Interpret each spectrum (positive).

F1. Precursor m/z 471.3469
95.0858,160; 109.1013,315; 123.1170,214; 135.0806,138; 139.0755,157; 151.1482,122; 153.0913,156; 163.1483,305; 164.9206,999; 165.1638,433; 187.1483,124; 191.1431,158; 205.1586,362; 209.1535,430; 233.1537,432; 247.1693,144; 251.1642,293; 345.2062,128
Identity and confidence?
C30H47O4+; most likely C30H46O4 as [M+H]+. No structure assigned. Estimated probability 0.80. tR 1993 s.
Assigned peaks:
  345.2062 C21H29O4+
  251.1642 C15H23O3+
  247.1693 C16H23O2+
  233.1537 C15H21O2+
  209.1535 C13H21O2+
  205.1586 C14H21O+
  191.1431 C13H19O+
  187.1483 C14H19+
  165.1638 C12H21+
  163.1483 C12H19+
  153.0913 C9H13O2+
  151.1482 C11H19+
  139.0755 C8H11O2+
  135.0806 C9H11O+
  123.1170 C9H15+
  109.1013 C8H13+
  95.0858 C7H11+

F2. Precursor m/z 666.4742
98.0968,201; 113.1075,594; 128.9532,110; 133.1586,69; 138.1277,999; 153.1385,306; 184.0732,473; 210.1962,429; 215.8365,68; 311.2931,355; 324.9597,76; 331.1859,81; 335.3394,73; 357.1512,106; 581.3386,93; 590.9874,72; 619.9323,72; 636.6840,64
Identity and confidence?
Low-mass fragments fit 153.1385 C9H17N2+, 138.1277 C9H16N+, 113.1075 C6H13N2+, 98.0968 C6H12N+. tR 1914 s.

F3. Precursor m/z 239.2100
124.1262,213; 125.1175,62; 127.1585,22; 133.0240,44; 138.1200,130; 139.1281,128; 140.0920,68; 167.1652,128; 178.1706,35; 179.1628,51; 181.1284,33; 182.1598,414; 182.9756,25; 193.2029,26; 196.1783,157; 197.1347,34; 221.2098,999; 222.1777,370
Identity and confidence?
The ion is C14H27N2O+. This scan alone may not settle the call. Some main peaks are unassigned, so the spectrum may be mixed. tR 2062 s.

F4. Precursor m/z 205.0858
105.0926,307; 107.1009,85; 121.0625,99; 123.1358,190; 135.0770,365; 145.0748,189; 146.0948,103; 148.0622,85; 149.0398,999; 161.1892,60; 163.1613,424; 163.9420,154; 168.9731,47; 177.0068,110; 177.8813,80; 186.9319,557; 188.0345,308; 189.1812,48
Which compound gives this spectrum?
Tentative composition C12H13O3+. Some main peaks are unassigned, so the spectrum may be mixed. tR 1952 s.

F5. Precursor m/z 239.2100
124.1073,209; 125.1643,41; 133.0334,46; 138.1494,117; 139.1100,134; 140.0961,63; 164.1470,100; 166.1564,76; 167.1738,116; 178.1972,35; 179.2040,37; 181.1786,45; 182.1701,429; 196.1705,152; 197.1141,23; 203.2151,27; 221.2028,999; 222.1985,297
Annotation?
The ion is C14H27N2O+. This scan alone may not settle the call. Some main peaks are unassigned, so the spectrum may be mixed. tR 1935 s.

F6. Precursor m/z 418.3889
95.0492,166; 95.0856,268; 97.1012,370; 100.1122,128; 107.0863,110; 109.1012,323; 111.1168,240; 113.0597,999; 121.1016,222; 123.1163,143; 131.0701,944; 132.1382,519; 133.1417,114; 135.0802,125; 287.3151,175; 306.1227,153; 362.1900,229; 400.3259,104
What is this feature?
Low-mass fragments fit 132.1382 C7H18NO+, 123.1163 C9H15+, 121.1016 C9H13+, 111.1168 C8H15+, 109.1012 C8H13+, 107.0863 C8H11+, 100.1122 C6H14N+, 97.1012 C7H13+, 95.0856 C7H11+. Candidate ion formulas, none certain: C24H52NO4+, score 0.49. tR 1928 s.

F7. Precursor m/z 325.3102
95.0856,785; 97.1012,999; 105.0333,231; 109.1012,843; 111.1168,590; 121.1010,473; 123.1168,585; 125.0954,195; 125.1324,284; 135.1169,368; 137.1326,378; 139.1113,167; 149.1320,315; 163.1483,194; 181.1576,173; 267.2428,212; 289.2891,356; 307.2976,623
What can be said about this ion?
C21H41O2+; most likely C21H40O2 as [M+H]+. No structure assigned. Estimated probability 0.78. tR 1941 s.
Assigned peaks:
  307.2976 C21H39O+ (loss of H2O)
  289.2891 C21H37+ (loss of 2 H2O)
  181.1576 C12H21O+
  163.1483 C12H19+
  149.1320 C11H17+
  139.1113 C9H15O+
  137.1326 C10H17+
  135.1169 C10H15+
  125.1324 C9H17+
  125.0954 C8H13O+
  123.1168 C9H15+
  121.1010 C9H13+
  111.1168 C8H15+
  109.1012 C8H13+
  97.1012 C7H13+
  95.0856 C7H11+

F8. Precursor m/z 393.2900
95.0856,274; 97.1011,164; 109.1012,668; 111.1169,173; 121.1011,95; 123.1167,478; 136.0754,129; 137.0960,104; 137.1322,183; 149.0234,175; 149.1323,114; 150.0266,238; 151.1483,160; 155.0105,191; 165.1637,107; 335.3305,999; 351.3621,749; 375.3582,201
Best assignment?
Low-mass fragments fit 165.1637 C12H21+, 151.1483 C11H19+, 149.1323 C11H17+, 137.1322 C10H17+, 123.1167 C9H15+, 121.1011 C9H13+, 111.1169 C8H15+, 109.1012 C8H13+, 97.1011 C7H13+, 95.0856 C7H11+. tR 2053 s.

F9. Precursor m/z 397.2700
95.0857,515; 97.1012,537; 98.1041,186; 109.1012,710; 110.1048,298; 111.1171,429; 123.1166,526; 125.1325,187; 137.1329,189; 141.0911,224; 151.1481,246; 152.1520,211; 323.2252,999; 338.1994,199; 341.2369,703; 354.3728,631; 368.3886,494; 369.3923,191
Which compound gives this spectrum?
Low-mass fragments fit 151.1481 C11H19+, 137.1329 C10H17+, 125.1325 C9H17+, 123.1166 C9H15+, 111.1171 C8H15+, 109.1012 C8H13+, 97.1012 C7H13+, 95.0857 C7H11+. tR 1957 s.

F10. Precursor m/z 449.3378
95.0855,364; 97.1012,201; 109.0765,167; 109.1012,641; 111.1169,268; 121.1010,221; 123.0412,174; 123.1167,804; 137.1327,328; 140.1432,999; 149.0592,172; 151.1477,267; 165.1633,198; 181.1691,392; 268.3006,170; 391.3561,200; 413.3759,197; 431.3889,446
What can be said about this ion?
Candidate ion formulas, none certain: C26H45N2O4+, score 0.51. If right, neutral C26H44N2O4, [M+H]+. Under C26H45N2O4+: peaks explained: 268.3006 C18H38N+, 181.1691 C11H21N2+, 165.1633 C12H21+, 151.1477 C11H19+, 149.0592 C9H9O2+, 140.1432 C9H18N+, 137.1327 C10H17+, 123.1167 C9H15+, 123.0412 C2H7N2O4+, 121.1010 C9H13+, 111.1169 C8H15+, 109.1012 C8H13+, 109.0765 C6H9N2+, 97.1012 C7H13+, 95.0855 C7H11+. tR 2030 s.

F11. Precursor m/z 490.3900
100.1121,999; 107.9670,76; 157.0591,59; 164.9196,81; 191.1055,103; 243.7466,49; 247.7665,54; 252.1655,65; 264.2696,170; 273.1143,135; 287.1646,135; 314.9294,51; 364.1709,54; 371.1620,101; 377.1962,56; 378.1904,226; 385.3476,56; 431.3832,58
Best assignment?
Tentative composition C30H52NO4+. Estimated probability 0.65. tR 2065 s.
Assigned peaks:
  385.3476 C27H45O+
  264.2696 C18H34N+
  191.1055 C12H15O2+
  100.1121 C6H14N+

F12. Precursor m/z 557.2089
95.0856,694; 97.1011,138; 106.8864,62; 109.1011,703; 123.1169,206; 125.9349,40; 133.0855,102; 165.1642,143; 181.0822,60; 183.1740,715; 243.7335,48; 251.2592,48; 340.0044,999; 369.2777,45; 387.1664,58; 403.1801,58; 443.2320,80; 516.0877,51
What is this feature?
Low-mass fragments fit 165.1642 C12H21+, 123.1169 C9H15+, 109.1011 C8H13+, 97.1011 C7H13+, 95.0856 C7H11+. tR 2015 s.

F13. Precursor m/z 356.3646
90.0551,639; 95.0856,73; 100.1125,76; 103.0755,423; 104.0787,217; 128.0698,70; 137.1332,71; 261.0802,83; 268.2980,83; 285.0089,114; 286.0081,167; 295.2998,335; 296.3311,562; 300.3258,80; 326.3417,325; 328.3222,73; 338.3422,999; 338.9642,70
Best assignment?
Low-mass fragments fit 137.1332 C10H17+, 100.1125 C6H14N+, 95.0856 C7H11+, 90.0551 C3H8NO2+. tR 2006 s.

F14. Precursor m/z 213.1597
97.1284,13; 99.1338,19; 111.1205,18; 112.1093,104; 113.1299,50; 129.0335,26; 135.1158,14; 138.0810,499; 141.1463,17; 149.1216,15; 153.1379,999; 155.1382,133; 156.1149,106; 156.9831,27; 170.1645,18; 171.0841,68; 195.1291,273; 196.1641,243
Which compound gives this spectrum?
C11H21N2O2+; most likely C11H20N2O2 as [M+H]+. No structure assigned. Some main peaks are unassigned, so the spectrum may be mixed. tR 2052 s.

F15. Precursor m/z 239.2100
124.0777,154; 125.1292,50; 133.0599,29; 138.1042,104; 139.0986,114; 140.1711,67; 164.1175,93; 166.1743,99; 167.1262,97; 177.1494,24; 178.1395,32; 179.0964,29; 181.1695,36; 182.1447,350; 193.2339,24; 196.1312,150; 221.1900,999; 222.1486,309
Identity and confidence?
The ion is C14H27N2O+. This scan alone may not settle the call. Some main peaks are unassigned, so the spectrum may be mixed. tR 2003 s.

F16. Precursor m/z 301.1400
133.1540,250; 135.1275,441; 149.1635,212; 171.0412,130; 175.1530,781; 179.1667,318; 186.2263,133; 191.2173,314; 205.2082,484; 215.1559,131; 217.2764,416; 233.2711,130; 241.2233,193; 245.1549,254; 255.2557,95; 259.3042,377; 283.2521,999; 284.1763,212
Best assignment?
The ion is C16H22NaO4+. This scan alone may not settle the call. tR 2035 s.

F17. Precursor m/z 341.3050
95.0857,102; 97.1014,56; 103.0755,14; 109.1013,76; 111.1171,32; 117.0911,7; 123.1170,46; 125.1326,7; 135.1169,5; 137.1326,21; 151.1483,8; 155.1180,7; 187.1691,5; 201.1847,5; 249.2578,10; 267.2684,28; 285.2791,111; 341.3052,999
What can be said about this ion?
Likely the lipid MG 18:0 (C21H42O4, [M+H-H2O]+). Estimated probability 0.83. tR 1943 s.
Assigned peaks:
  341.3052 precursor
  285.2791 C18H37O2+ (loss of C3H4O)
  267.2684 C18H35O+ (loss of C3H6O2)
  249.2578 C18H33+ (loss of C3H8O3)
  201.1847 C12H25O2+
  187.1691 C11H23O2+
  151.1483 C11H19+
  137.1326 C10H17+
  135.1169 C10H15+
  125.1326 C9H17+
  123.1170 C9H15+
  117.0911 C6H13O2+
  111.1171 C8H15+
  109.1013 C8H13+
  103.0755 C5H11O2+
  97.1014 C7H13+
  95.0857 C7H11+

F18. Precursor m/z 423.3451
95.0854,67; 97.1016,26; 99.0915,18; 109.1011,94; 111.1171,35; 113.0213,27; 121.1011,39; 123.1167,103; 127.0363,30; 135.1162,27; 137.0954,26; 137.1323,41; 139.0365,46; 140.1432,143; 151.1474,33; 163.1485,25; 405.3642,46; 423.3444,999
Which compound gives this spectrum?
Low-mass fragments fit 163.1485 C12H19+, 140.1432 C9H18N+, 137.1323 C10H17+, 123.1167 C9H15+, 121.1011 C9H13+, 111.1171 C8H15+, 109.1011 C8H13+, 99.0915 C5H11N2+, 97.1016 C7H13+, 95.0854 C7H11+. tR 1913 s.

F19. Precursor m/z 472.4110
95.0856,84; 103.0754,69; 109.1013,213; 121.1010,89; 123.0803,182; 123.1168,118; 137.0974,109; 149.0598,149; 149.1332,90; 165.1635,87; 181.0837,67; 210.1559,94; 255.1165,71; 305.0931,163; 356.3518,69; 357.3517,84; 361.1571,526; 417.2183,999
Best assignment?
Low-mass fragments fit 165.1635 C12H21+, 149.1332 C11H17+, 123.1168 C9H15+, 121.1010 C9H13+, 109.1013 C8H13+, 95.0856 C7H11+. tR 2039 s.

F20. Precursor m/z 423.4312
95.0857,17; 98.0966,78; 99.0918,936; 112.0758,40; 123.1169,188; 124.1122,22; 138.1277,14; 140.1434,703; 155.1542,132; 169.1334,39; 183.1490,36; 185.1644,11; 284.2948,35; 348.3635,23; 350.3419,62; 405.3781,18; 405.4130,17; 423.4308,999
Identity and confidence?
[M+H]+ of C27H54N2O; a weak lead is N-(2,2,6,6-tetramethylpiperidin-4-yl)octadecanamide, CCCCCCCCCCCCCCCCCC(=O)NC1CC(C)(C)NC(C)(C)C1 or something close to it. Estimated probability 0.65. tR 2046 s.
Ranked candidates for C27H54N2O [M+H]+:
  N-(2,2,6,6-tetramethylpiperidin-4-yl)octadecanamide, CCCCCCCCCCCCCCCCCC(=O)NC1CC(C)(C)NC(C)(C)C1 0.65
  not listed 0.35
Assigned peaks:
  423.4308 precursor
  350.3419 C23H44NO+ (loss of C4H11N)
  169.1334 C9H17N2O+
  155.1542 C9H19N2+
  140.1434 C9H18N+
  123.1169 C9H15+
  112.0758 C6H10NO+
  99.0918 C5H11N2+
  98.0966 C6H12N+

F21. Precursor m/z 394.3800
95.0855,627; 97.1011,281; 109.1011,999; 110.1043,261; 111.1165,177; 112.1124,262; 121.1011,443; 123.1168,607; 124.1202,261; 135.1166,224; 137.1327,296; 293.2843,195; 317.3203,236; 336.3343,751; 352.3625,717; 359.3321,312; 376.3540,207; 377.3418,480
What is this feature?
Low-mass fragments fit 137.1327 C10H17+, 135.1166 C10H15+, 123.1168 C9H15+, 121.1011 C9H13+, 112.1124 C7H14N+, 111.1165 C8H15+, 109.1011 C8H13+, 97.1011 C7H13+, 95.0855 C7H11+. tR 2026 s.

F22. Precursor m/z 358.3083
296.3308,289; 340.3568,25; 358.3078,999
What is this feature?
Tentative composition C22H41NNaO+. This ion alone may not settle the call. tR 2029 s.

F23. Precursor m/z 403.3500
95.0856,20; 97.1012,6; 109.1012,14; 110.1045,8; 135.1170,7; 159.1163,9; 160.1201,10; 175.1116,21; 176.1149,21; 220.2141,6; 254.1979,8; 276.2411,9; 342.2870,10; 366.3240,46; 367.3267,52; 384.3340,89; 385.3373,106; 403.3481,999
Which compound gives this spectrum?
Low-mass fragments fit 135.1170 C10H15+, 109.1012 C8H13+, 97.1012 C7H13+, 95.0856 C7H11+. tR 1979 s.

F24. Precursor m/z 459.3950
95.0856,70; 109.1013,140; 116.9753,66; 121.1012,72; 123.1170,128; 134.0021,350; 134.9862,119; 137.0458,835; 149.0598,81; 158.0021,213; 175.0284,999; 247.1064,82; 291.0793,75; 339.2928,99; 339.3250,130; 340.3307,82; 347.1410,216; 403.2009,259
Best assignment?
Low-mass fragments fit 123.1170 C9H15+, 121.1012 C9H13+, 109.1013 C8H13+, 95.0856 C7H11+. tR 1973 s.

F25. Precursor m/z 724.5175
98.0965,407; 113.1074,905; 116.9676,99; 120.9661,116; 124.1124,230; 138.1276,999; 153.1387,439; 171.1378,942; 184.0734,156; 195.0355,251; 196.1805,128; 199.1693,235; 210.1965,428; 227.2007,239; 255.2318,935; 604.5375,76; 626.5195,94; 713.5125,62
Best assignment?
Low-mass fragments fit 153.1387 C9H17N2+, 138.1276 C9H16N+, 124.1124 C8H14N+, 113.1074 C6H13N2+, 98.0965 C6H12N+. tR 2023 s.

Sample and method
Organism: Homo sapiens
MS platform: LTQ Orbitrap Velos
Run details: extract: MPLEx chloroform/methanol, organic phase; material: primary human airway epithelial cells; treatment: mock infection; method: lipidomics, positive mode, LTQ Orbitrap Velos, HSS T3 column; time: 36 h
Title: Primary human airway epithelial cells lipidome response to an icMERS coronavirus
